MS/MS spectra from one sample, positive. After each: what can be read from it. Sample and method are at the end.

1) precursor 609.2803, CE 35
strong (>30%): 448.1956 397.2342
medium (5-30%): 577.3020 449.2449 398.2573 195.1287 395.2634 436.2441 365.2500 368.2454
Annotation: Tentatively Reserpine, COC(=O)C1C2CC3c4[nH]c5cc(OC)ccc5c4CCN3CC2CC(OC(=O)c2cc(OC)c(OC)c(OC)c2)C1OC (C33H40N2O9, [M+H]+). This scan alone may not settle the call. (p = 0.51). RT 2036 s.
Chance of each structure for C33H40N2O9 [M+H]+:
- Reserpine, COC(=O)C1C2CC3c4[nH]c5cc(OC)ccc5c4CCN3CC2CC(OC(=O)c2cc(OC)c(OC)c(OC)c2)C1OC 51%
- Methoserpidine, COC(=O)C1C2CC3c4[nH]c5ccc(OC)cc5c4CCN3CC2CC(OC(=O)c2cc(OC)c(OC)c(OC)c2)C1OC 18%
- COC(=O)C1=C(OC)C(OC(=O)c2cc(OC)c(OC)c(OC)c2)CC2CN3CCC4c5ccc(OC)cc5NC4C3CC12 3%
- none of these 28%
Peak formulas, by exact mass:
- m/z 448.1956 C23H30NO8+

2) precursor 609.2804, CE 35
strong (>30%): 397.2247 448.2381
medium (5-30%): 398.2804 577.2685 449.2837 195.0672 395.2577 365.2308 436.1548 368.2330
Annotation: Tentative composition C33H41N2O9+. (p = 0.52). RT 2041 s.
Chance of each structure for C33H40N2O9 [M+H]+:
- Methoserpidine, COC(=O)C1C2CC3c4[nH]c5ccc(OC)cc5c4CCN3CC2CC(OC(=O)c2cc(OC)c(OC)c(OC)c2)C1OC 23%
- Reserpine, COC(=O)C1C2CC3c4[nH]c5cc(OC)ccc5c4CCN3CC2CC(OC(=O)c2cc(OC)c(OC)c(OC)c2)C1OC 3%
- none of these 74%
Peak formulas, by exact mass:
- m/z 449.2837 C28H37N2O3+

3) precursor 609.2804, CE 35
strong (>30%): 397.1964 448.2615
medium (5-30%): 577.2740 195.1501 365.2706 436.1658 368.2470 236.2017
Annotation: [M+H]+ of C33H40N2O9, probably Reserpine, COC(=O)C1C2CC3c4[nH]c5cc(OC)ccc5c4CCN3CC2CC(OC(=O)c2cc(OC)c(OC)c(OC)c2)C1OC. This scan alone may not settle the call. (p = 0.72). RT 2061 s.
Chance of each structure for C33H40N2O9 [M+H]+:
- Reserpine, COC(=O)C1C2CC3c4[nH]c5cc(OC)ccc5c4CCN3CC2CC(OC(=O)c2cc(OC)c(OC)c(OC)c2)C1OC 72%
- Methoserpidine, COC(=O)C1C2CC3c4[nH]c5ccc(OC)cc5c4CCN3CC2CC(OC(=O)c2cc(OC)c(OC)c(OC)c2)C1OC 9%
- none of these 19%
Peak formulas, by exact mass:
- m/z 448.2615 C32H34NO+
- m/z 236.2017 C15H26NO+
- m/z 195.1501 C11H19N2O+

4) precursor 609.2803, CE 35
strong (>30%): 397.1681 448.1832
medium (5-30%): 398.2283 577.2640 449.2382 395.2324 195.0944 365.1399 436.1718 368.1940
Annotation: [M+H]+ of C33H40N2O9; a weak lead is Reserpine, COC(=O)C1C2CC3c4[nH]c5cc(OC)ccc5c4CCN3CC2CC(OC(=O)c2cc(OC)c(OC)c(OC)c2)C1OC or something close to it. This scan alone may not settle the call. (p = 0.62). RT 2085 s.
Chance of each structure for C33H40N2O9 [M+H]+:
- Reserpine, COC(=O)C1C2CC3c4[nH]c5cc(OC)ccc5c4CCN3CC2CC(OC(=O)c2cc(OC)c(OC)c(OC)c2)C1OC 36%
- Methoserpidine, COC(=O)C1C2CC3c4[nH]c5ccc(OC)cc5c4CCN3CC2CC(OC(=O)c2cc(OC)c(OC)c(OC)c2)C1OC 19%
- COC(=O)C1=C(OC)C(OC(=O)c2cc(OC)c(OC)c(OC)c2)CC2CN3CCC4c5ccc(OC)cc5NC4C3CC12 7%
- none of these 38%
Peak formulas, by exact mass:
- m/z 395.2324 C24H31N2O3+
- m/z 365.1399 C22H21O5+

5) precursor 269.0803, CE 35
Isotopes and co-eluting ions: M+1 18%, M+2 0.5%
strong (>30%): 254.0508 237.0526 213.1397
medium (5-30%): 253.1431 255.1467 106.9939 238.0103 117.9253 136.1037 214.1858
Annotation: Tentative composition C16H13O4+. This scan alone may not settle the call. Some main peaks are unassigned, so the spectrum may be mixed. RT 2066 s.

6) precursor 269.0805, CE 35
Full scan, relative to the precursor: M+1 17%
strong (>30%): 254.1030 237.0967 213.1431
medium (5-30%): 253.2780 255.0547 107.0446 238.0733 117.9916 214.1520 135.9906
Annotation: Tentative composition C16H13O4+. This scan alone may not settle the call. Some main peaks are unassigned, so the spectrum may be mixed. RT 2080 s.

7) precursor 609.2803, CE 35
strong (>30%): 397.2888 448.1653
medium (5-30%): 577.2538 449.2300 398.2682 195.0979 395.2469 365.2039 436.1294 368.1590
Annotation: Tentatively Reserpine, COC(=O)C1C2CC3c4[nH]c5cc(OC)ccc5c4CCN3CC2CC(OC(=O)c2cc(OC)c(OC)c(OC)c2)C1OC (C33H40N2O9, [M+H]+). This scan alone may not settle the call. (p = 0.56). RT 2059 s.
Chance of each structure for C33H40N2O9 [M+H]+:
- Reserpine, COC(=O)C1C2CC3c4[nH]c5cc(OC)ccc5c4CCN3CC2CC(OC(=O)c2cc(OC)c(OC)c(OC)c2)C1OC 56%
- Methoserpidine, COC(=O)C1C2CC3c4[nH]c5ccc(OC)cc5c4CCN3CC2CC(OC(=O)c2cc(OC)c(OC)c(OC)c2)C1OC 3%
- none of these 41%
Peak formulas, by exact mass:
- m/z 577.2538 C32H37N2O8+
- m/z 398.2682 C25H36NO3+
- m/z 395.2469 C28H31N2+
- m/z 195.0979 C6H15N2O5+

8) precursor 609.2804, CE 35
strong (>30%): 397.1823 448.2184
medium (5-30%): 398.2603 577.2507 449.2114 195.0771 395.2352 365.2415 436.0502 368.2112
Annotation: Likely Reserpine, COC(=O)C1C2CC3c4[nH]c5cc(OC)ccc5c4CCN3CC2CC(OC(=O)c2cc(OC)c(OC)c(OC)c2)C1OC or a close isomer (C33H40N2O9, [M+H]+). This scan alone may not settle the call. (p = 0.71). RT 2083 s.
Chance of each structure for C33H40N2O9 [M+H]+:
- Reserpine, COC(=O)C1C2CC3c4[nH]c5cc(OC)ccc5c4CCN3CC2CC(OC(=O)c2cc(OC)c(OC)c(OC)c2)C1OC 35%
- Methoserpidine, COC(=O)C1C2CC3c4[nH]c5ccc(OC)cc5c4CCN3CC2CC(OC(=O)c2cc(OC)c(OC)c(OC)c2)C1OC 10%
- none of these 55%
Peak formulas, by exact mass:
- m/z 577.2507 C32H37N2O8+
- m/z 365.2415 C20H33N2O4+
- m/z 195.0771 C9H11N2O3+

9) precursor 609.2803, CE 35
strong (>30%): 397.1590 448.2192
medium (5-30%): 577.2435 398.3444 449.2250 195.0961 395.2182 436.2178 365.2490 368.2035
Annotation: Tentatively Reserpine, COC(=O)C1C2CC3c4[nH]c5cc(OC)ccc5c4CCN3CC2CC(OC(=O)c2cc(OC)c(OC)c(OC)c2)C1OC (C33H40N2O9, [M+H]+). This scan alone may not settle the call. (p = 0.56). RT 2062 s.
Chance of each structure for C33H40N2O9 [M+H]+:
- Reserpine, COC(=O)C1C2CC3c4[nH]c5cc(OC)ccc5c4CCN3CC2CC(OC(=O)c2cc(OC)c(OC)c(OC)c2)C1OC 56%
- Methoserpidine, COC(=O)C1C2CC3c4[nH]c5ccc(OC)cc5c4CCN3CC2CC(OC(=O)c2cc(OC)c(OC)c(OC)c2)C1OC 3%
- none of these 41%
Peak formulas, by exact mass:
- m/z 397.1590 C18H25N2O8+
- m/z 365.2490 C25H33O2+
- m/z 195.0961 C6H15N2O5+

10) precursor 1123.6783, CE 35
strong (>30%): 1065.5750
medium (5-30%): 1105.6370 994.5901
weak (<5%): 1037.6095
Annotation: Tentative composition C60H92N8NaO11+. This scan alone may not settle the call. Some main peaks are unassigned, so the spectrum may be mixed. RT 2028 s.

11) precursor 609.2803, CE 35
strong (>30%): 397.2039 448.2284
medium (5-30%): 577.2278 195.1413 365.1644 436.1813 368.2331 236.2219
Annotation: [M+H]+ of C33H40N2O9; a weak lead is Reserpine, COC(=O)C1C2CC3c4[nH]c5cc(OC)ccc5c4CCN3CC2CC(OC(=O)c2cc(OC)c(OC)c(OC)c2)C1OC or something close to it. Class: Corynanthean-type alkaloids. This scan alone may not settle the call. (p = 0.62). RT 2082 s.
Chance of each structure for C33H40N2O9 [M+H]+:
- Reserpine, COC(=O)C1C2CC3c4[nH]c5cc(OC)ccc5c4CCN3CC2CC(OC(=O)c2cc(OC)c(OC)c(OC)c2)C1OC 36%
- Methoserpidine, COC(=O)C1C2CC3c4[nH]c5ccc(OC)cc5c4CCN3CC2CC(OC(=O)c2cc(OC)c(OC)c(OC)c2)C1OC 19%
- COC(=O)C1=C(OC)C(OC(=O)c2cc(OC)c(OC)c(OC)c2)CC2CN3CCC4c5ccc(OC)cc5NC4C3CC12 7%
- none of these 38%
Peak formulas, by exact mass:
- m/z 448.2284 C31H30NO2+

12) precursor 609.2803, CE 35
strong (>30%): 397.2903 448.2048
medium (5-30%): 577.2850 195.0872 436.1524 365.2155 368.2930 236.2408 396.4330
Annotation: Tentatively Reserpine, COC(=O)C1C2CC3c4[nH]c5cc(OC)ccc5c4CCN3CC2CC(OC(=O)c2cc(OC)c(OC)c(OC)c2)C1OC (C33H40N2O9, [M+H]+). (p = 0.62). RT 2081 s.
Chance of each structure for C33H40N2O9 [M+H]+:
- Reserpine, COC(=O)C1C2CC3c4[nH]c5cc(OC)ccc5c4CCN3CC2CC(OC(=O)c2cc(OC)c(OC)c(OC)c2)C1OC 62%
- none of these 38%
Peak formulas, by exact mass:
- m/z 397.2903 C30H37+
- m/z 365.2155 C17H33O8+
- m/z 195.0872 C7H15O6+

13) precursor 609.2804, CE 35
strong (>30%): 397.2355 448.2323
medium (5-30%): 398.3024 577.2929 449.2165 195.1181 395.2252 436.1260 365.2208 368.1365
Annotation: Likely Reserpine, COC(=O)C1C2CC3c4[nH]c5cc(OC)ccc5c4CCN3CC2CC(OC(=O)c2cc(OC)c(OC)c(OC)c2)C1OC or a close isomer (C33H40N2O9, [M+H]+). This scan alone may not settle the call. (p = 0.78). RT 2052 s.
Chance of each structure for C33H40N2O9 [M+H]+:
- Reserpine, COC(=O)C1C2CC3c4[nH]c5cc(OC)ccc5c4CCN3CC2CC(OC(=O)c2cc(OC)c(OC)c(OC)c2)C1OC 40%
- Methoserpidine, COC(=O)C1C2CC3c4[nH]c5ccc(OC)cc5c4CCN3CC2CC(OC(=O)c2cc(OC)c(OC)c(OC)c2)C1OC 12%
- none of these 48%
Peak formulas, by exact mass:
- m/z 449.2165 C24H33O8+
- m/z 448.2323 C24H34NO7+
- m/z 365.2208 C23H29N2O2+
- m/z 195.1181 C15H15+

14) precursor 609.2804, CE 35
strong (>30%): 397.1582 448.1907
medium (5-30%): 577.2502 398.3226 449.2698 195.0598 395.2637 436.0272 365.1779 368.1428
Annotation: Tentatively Reserpine, COC(=O)C1C2CC3c4[nH]c5cc(OC)ccc5c4CCN3CC2CC(OC(=O)c2cc(OC)c(OC)c(OC)c2)C1OC (C33H40N2O9, [M+H]+). (p = 0.62). RT 2032 s.
Chance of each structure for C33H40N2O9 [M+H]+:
- Reserpine, COC(=O)C1C2CC3c4[nH]c5cc(OC)ccc5c4CCN3CC2CC(OC(=O)c2cc(OC)c(OC)c(OC)c2)C1OC 62%
- Methoserpidine, COC(=O)C1C2CC3c4[nH]c5ccc(OC)cc5c4CCN3CC2CC(OC(=O)c2cc(OC)c(OC)c(OC)c2)C1OC 13%
- none of these 25%
Peak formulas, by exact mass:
- m/z 577.2502 C32H37N2O8+
- m/z 449.2698 C29H37O4+
- m/z 448.1907 C30H26NO3+
- m/z 397.1582 C18H25N2O8+
- m/z 195.0598 C5H11N2O6+

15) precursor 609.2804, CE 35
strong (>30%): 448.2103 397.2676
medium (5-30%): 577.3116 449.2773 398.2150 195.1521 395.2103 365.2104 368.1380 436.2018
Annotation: Likely Reserpine, COC(=O)C1C2CC3c4[nH]c5cc(OC)ccc5c4CCN3CC2CC(OC(=O)c2cc(OC)c(OC)c(OC)c2)C1OC or a close isomer (C33H40N2O9, [M+H]+). This scan alone may not settle the call. (p = 0.79). RT 2044 s.
Chance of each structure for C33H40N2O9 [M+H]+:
- Reserpine, COC(=O)C1C2CC3c4[nH]c5cc(OC)ccc5c4CCN3CC2CC(OC(=O)c2cc(OC)c(OC)c(OC)c2)C1OC 40%
- Methoserpidine, COC(=O)C1C2CC3c4[nH]c5ccc(OC)cc5c4CCN3CC2CC(OC(=O)c2cc(OC)c(OC)c(OC)c2)C1OC 18%
- none of these 42%
Peak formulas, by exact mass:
- m/z 448.2103 C27H30NO5+

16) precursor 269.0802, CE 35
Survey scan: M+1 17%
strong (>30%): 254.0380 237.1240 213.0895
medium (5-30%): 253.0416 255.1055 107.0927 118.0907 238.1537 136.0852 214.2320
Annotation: Tentative composition C16H13O4+. This scan alone may not settle the call. Some main peaks are unassigned, so the spectrum may be mixed. RT 2070 s.

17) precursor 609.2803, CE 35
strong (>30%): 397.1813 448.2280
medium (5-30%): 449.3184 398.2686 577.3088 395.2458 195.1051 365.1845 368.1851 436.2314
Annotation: Tentatively Reserpine, COC(=O)C1C2CC3c4[nH]c5cc(OC)ccc5c4CCN3CC2CC(OC(=O)c2cc(OC)c(OC)c(OC)c2)C1OC (C33H40N2O9, [M+H]+). This scan alone may not settle the call. (p = 0.65). RT 2049 s.
Chance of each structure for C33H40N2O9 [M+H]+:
- Reserpine, COC(=O)C1C2CC3c4[nH]c5cc(OC)ccc5c4CCN3CC2CC(OC(=O)c2cc(OC)c(OC)c(OC)c2)C1OC 65%
- Methoserpidine, COC(=O)C1C2CC3c4[nH]c5ccc(OC)cc5c4CCN3CC2CC(OC(=O)c2cc(OC)c(OC)c(OC)c2)C1OC 15%
- COC(=O)C1C(OC)C(OC(=O)c2cc(OC)c(OC)c(OC)c2)CC2CCN3CCc4c([nH]c5cc(OC)ccc45)C3C21 4%
- COc1ccc2[nH]c3c(c2c1)CCN1CC2CC(OC(=O)c4cc(OC)c(OC)c(OC)c4)C(OC)C(OC(C)=O)C2CC31 3%
- none of these 13%
Peak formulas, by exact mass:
- m/z 448.2280 C31H30NO2+
- m/z 398.2686 C25H36NO3+
- m/z 397.1813 C27H25O3+
- m/z 368.1851 C22H26NO4+
- m/z 365.1845 C22H25N2O3+

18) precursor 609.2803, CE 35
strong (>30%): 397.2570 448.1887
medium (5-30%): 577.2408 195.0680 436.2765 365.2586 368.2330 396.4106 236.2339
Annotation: Composition C33H41N2O9+; not identified further. (p = 0.93). RT 2064 s.
Peak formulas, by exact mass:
- m/z 448.1887 C30H26NO3+
- m/z 365.2586 C24H33N2O+

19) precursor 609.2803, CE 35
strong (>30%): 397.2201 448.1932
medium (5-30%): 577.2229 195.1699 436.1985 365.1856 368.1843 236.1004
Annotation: [M+H]+ of C33H40N2O9; a weak lead is Reserpine, COC(=O)C1C2CC3c4[nH]c5cc(OC)ccc5c4CCN3CC2CC(OC(=O)c2cc(OC)c(OC)c(OC)c2)C1OC or something close to it. (p = 0.67). RT 2079 s.
Chance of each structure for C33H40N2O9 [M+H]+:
- Reserpine, COC(=O)C1C2CC3c4[nH]c5cc(OC)ccc5c4CCN3CC2CC(OC(=O)c2cc(OC)c(OC)c(OC)c2)C1OC 44%
- Methoserpidine, COC(=O)C1C2CC3c4[nH]c5ccc(OC)cc5c4CCN3CC2CC(OC(=O)c2cc(OC)c(OC)c(OC)c2)C1OC 24%
- COC(=O)C1=C(OC)C(OC(=O)c2cc(OC)c(OC)c(OC)c2)CC2CN3CCC4c5ccc(OC)cc5NC4C3CC12 8%
- COC(=O)C1C2CC3c4[nH]c5cc(CO)ccc5c4CCN3CC2CC(OC(=O)c2cc(OC)c(OC)c(OC)c2)C1OC 3%
- none of these 21%
Peak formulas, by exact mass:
- m/z 436.1985 C22H30NO8+
- m/z 368.1843 C22H26NO4+
- m/z 365.1856 C22H25N2O3+

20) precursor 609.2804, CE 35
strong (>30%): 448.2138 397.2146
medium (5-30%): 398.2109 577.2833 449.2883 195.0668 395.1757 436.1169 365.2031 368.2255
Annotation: Tentatively Reserpine, COC(=O)C1C2CC3c4[nH]c5cc(OC)ccc5c4CCN3CC2CC(OC(=O)c2cc(OC)c(OC)c(OC)c2)C1OC (C33H40N2O9, [M+H]+). (p = 0.56). RT 2031 s.
Chance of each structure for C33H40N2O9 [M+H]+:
- Reserpine, COC(=O)C1C2CC3c4[nH]c5cc(OC)ccc5c4CCN3CC2CC(OC(=O)c2cc(OC)c(OC)c(OC)c2)C1OC 56%
- Methoserpidine, COC(=O)C1C2CC3c4[nH]c5ccc(OC)cc5c4CCN3CC2CC(OC(=O)c2cc(OC)c(OC)c(OC)c2)C1OC 17%
- none of these 27%
Peak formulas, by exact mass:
- m/z 448.2138 C27H30NO5+
- m/z 398.2109 C27H28NO2+
- m/z 365.2031 C26H25N2+
- m/z 195.0668 C10H11O4+

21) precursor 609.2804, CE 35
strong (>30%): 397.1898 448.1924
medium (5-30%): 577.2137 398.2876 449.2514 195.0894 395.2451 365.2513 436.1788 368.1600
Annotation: [M+H]+ of C33H40N2O9; a weak lead is Methoserpidine, COC(=O)C1C2CC3c4[nH]c5ccc(OC)cc5c4CCN3CC2CC(OC(=O)c2cc(OC)c(OC)c(OC)c2)C1OC or something close to it. This scan alone may not settle the call. (p = 0.51). RT 2047 s.
Chance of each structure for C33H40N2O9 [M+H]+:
- Reserpine, COC(=O)C1C2CC3c4[nH]c5cc(OC)ccc5c4CCN3CC2CC(OC(=O)c2cc(OC)c(OC)c(OC)c2)C1OC 30%
- Methoserpidine, COC(=O)C1C2CC3c4[nH]c5ccc(OC)cc5c4CCN3CC2CC(OC(=O)c2cc(OC)c(OC)c(OC)c2)C1OC 16%
- COC(=O)C1=C(OC)C(OC(=O)c2cc(OC)c(OC)c(OC)c2)CC2CN3CCC4c5ccc(OC)cc5NC4C3CC12 3%
- none of these 51%
Peak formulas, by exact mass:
- m/z 436.1788 C25H26NO6+
- m/z 398.2876 C29H36N+
- m/z 397.1898 C26H25N2O2+

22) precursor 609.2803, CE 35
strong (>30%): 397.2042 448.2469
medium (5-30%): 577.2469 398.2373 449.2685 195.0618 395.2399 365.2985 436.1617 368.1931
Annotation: Tentatively Reserpine, COC(=O)C1C2CC3c4[nH]c5cc(OC)ccc5c4CCN3CC2CC(OC(=O)c2cc(OC)c(OC)c(OC)c2)C1OC (C33H40N2O9, [M+H]+). (p = 0.56). RT 2029 s.
Chance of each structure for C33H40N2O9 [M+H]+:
- Reserpine, COC(=O)C1C2CC3c4[nH]c5cc(OC)ccc5c4CCN3CC2CC(OC(=O)c2cc(OC)c(OC)c(OC)c2)C1OC 56%
- Methoserpidine, COC(=O)C1C2CC3c4[nH]c5ccc(OC)cc5c4CCN3CC2CC(OC(=O)c2cc(OC)c(OC)c(OC)c2)C1OC 16%
- none of these 28%
Peak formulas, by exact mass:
- m/z 448.2469 C28H34NO4+
- m/z 436.1617 C21H26NO9+
- m/z 368.1931 C15H30NO9+
- m/z 365.2985 C25H37N2+
- m/z 195.0618 C5H11N2O6+

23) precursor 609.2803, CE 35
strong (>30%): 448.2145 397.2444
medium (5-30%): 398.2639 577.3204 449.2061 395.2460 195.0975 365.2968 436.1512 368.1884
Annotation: Tentatively Reserpine, COC(=O)C1C2CC3c4[nH]c5cc(OC)ccc5c4CCN3CC2CC(OC(=O)c2cc(OC)c(OC)c(OC)c2)C1OC (C33H40N2O9, [M+H]+). This scan alone may not settle the call. (p = 0.51). RT 2054 s.
Chance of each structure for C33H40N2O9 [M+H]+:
- Reserpine, COC(=O)C1C2CC3c4[nH]c5cc(OC)ccc5c4CCN3CC2CC(OC(=O)c2cc(OC)c(OC)c(OC)c2)C1OC 51%
- Methoserpidine, COC(=O)C1C2CC3c4[nH]c5ccc(OC)cc5c4CCN3CC2CC(OC(=O)c2cc(OC)c(OC)c(OC)c2)C1OC 20%
- none of these 29%
Peak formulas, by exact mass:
- m/z 449.2061 C26H29N2O5+
- m/z 365.2968 C25H37N2+
- m/z 195.0975 C6H15N2O5+

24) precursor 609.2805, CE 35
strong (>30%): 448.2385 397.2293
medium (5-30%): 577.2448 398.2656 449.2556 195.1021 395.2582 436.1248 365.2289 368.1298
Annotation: Tentatively Reserpine, COC(=O)C1C2CC3c4[nH]c5cc(OC)ccc5c4CCN3CC2CC(OC(=O)c2cc(OC)c(OC)c(OC)c2)C1OC (C33H40N2O9, [M+H]+). This scan alone may not settle the call. (p = 0.52). RT 2055 s.
Chance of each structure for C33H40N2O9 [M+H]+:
- Reserpine, COC(=O)C1C2CC3c4[nH]c5cc(OC)ccc5c4CCN3CC2CC(OC(=O)c2cc(OC)c(OC)c(OC)c2)C1OC 52%
- Methoserpidine, COC(=O)C1C2CC3c4[nH]c5ccc(OC)cc5c4CCN3CC2CC(OC(=O)c2cc(OC)c(OC)c(OC)c2)C1OC 16%
- none of these 32%
Peak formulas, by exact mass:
- m/z 397.2293 C27H29N2O+
- m/z 395.2582 C26H35O3+
- m/z 195.1021 C11H15O3+

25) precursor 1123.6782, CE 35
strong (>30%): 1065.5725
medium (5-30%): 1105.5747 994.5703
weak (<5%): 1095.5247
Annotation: Tentative composition C60H92N8NaO11+. This scan alone may not settle the call. Some main peaks are unassigned, so the spectrum may be mixed. RT 2033 s.

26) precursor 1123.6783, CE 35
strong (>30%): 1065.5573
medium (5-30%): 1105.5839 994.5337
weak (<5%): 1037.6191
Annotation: Tentative composition C60H92N8NaO11+. This scan alone may not settle the call. Some main peaks are unassigned, so the spectrum may be mixed. RT 2030 s.

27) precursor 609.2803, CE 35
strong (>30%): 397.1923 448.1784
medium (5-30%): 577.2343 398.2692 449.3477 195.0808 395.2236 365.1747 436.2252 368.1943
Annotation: Tentatively Reserpine, COC(=O)C1C2CC3c4[nH]c5cc(OC)ccc5c4CCN3CC2CC(OC(=O)c2cc(OC)c(OC)c(OC)c2)C1OC (C33H40N2O9, [M+H]+). This scan alone may not settle the call. (p = 0.51). RT 2034 s.
Chance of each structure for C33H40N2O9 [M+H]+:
- Reserpine, COC(=O)C1C2CC3c4[nH]c5cc(OC)ccc5c4CCN3CC2CC(OC(=O)c2cc(OC)c(OC)c(OC)c2)C1OC 51%
- Methoserpidine, COC(=O)C1C2CC3c4[nH]c5ccc(OC)cc5c4CCN3CC2CC(OC(=O)c2cc(OC)c(OC)c(OC)c2)C1OC 18%
- COC(=O)C1=C(OC)C(OC(=O)c2cc(OC)c(OC)c(OC)c2)CC2CN3CCC4c5ccc(OC)cc5NC4C3CC12 3%
- none of these 28%
Peak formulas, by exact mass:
- m/z 448.1784 C26H26NO6+
- m/z 436.2252 C30H30NO2+
- m/z 398.2692 C25H36NO3+
- m/z 365.1747 C23H25O4+
- m/z 195.0808 C14H11O+

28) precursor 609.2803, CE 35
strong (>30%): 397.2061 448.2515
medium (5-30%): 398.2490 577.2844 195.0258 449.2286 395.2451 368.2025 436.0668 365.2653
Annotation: Tentatively Reserpine, COC(=O)C1C2CC3c4[nH]c5cc(OC)ccc5c4CCN3CC2CC(OC(=O)c2cc(OC)c(OC)c(OC)c2)C1OC (C33H40N2O9, [M+H]+). (p = 0.56). RT 2057 s.
Chance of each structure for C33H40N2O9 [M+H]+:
- Reserpine, COC(=O)C1C2CC3c4[nH]c5cc(OC)ccc5c4CCN3CC2CC(OC(=O)c2cc(OC)c(OC)c(OC)c2)C1OC 56%
- none of these 44%
Peak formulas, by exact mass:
- m/z 398.2490 C28H32NO+
- m/z 368.2025 C26H26NO+
- m/z 195.0258 C4H7N2O7+

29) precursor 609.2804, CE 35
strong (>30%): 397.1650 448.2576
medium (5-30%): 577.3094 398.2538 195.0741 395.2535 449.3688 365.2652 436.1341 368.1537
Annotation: Tentatively Reserpine, COC(=O)C1C2CC3c4[nH]c5cc(OC)ccc5c4CCN3CC2CC(OC(=O)c2cc(OC)c(OC)c(OC)c2)C1OC (C33H40N2O9, [M+H]+). This scan alone may not settle the call. (p = 0.52). RT 2050 s.
Chance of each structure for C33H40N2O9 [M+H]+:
- Reserpine, COC(=O)C1C2CC3c4[nH]c5cc(OC)ccc5c4CCN3CC2CC(OC(=O)c2cc(OC)c(OC)c(OC)c2)C1OC 52%
- Methoserpidine, COC(=O)C1C2CC3c4[nH]c5ccc(OC)cc5c4CCN3CC2CC(OC(=O)c2cc(OC)c(OC)c(OC)c2)C1OC 20%
- none of these 28%
Peak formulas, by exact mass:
- m/z 397.1650 C23H25O6+
- m/z 395.2535 C21H35N2O5+

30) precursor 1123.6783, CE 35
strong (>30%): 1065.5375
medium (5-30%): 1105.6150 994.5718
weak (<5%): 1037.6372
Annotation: Tentative composition C60H92N8NaO11+. This scan alone may not settle the call. Some main peaks are unassigned, so the spectrum may be mixed. RT 2031 s.

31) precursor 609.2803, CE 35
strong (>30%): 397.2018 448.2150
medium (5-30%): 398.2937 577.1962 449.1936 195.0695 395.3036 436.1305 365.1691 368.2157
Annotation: Tentatively Reserpine, COC(=O)C1C2CC3c4[nH]c5cc(OC)ccc5c4CCN3CC2CC(OC(=O)c2cc(OC)c(OC)c(OC)c2)C1OC (C33H40N2O9, [M+H]+). This scan alone may not settle the call. (p = 0.64). RT 2046 s.
Chance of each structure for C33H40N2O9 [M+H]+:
- Reserpine, COC(=O)C1C2CC3c4[nH]c5cc(OC)ccc5c4CCN3CC2CC(OC(=O)c2cc(OC)c(OC)c(OC)c2)C1OC 64%
- Methoserpidine, COC(=O)C1C2CC3c4[nH]c5ccc(OC)cc5c4CCN3CC2CC(OC(=O)c2cc(OC)c(OC)c(OC)c2)C1OC 15%
- COC(=O)C1C(OC)C(OC(=O)c2cc(OC)c(OC)c(OC)c2)CC2CCN3CCc4c([nH]c5cc(OC)ccc45)C3C21 4%
- COc1ccc2[nH]c3c(c2c1)CCN1CC2CC(OC(=O)c4cc(OC)c(OC)c(OC)c4)C(OC)C(OC(C)=O)C2CC31 3%
- none of these 14%
Peak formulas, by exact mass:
- m/z 397.2018 C24H29O5+
- m/z 365.1691 C18H25N2O6+

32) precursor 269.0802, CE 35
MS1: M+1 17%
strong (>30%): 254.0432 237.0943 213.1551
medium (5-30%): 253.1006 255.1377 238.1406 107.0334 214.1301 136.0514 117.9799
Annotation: Tentative composition C16H13O4+. This scan alone may not settle the call. Some main peaks are unassigned, so the spectrum may be mixed. RT 2069 s.

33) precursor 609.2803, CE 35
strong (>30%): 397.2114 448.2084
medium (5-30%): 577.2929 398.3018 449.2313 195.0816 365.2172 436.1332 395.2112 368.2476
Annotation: Tentatively Reserpine, COC(=O)C1C2CC3c4[nH]c5cc(OC)ccc5c4CCN3CC2CC(OC(=O)c2cc(OC)c(OC)c(OC)c2)C1OC (C33H40N2O9, [M+H]+). (p = 0.56). RT 2042 s.
Chance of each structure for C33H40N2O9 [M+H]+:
- Reserpine, COC(=O)C1C2CC3c4[nH]c5cc(OC)ccc5c4CCN3CC2CC(OC(=O)c2cc(OC)c(OC)c(OC)c2)C1OC 56%
- Methoserpidine, COC(=O)C1C2CC3c4[nH]c5ccc(OC)cc5c4CCN3CC2CC(OC(=O)c2cc(OC)c(OC)c(OC)c2)C1OC 25%
- none of these 19%
Peak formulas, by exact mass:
- m/z 397.2114 C23H29N2O4+
- m/z 395.2112 C27H27N2O+
- m/z 365.2172 C17H33O8+
- m/z 195.0816 C14H11O+

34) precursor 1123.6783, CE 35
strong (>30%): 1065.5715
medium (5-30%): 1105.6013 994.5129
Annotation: Tentative composition C60H92N8NaO11+. This scan alone may not settle the call. Some main peaks are unassigned, so the spectrum may be mixed. RT 2035 s.

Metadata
Organism listed for the study: Cucurbita maxima
Mass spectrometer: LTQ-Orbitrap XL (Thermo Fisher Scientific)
Sample metadata: isolate: KDRI2022_SE67_CM0001; organism: Cucurbita maxima; tissue: fruit
Study: LC-MS analysis of boiled squash
Repository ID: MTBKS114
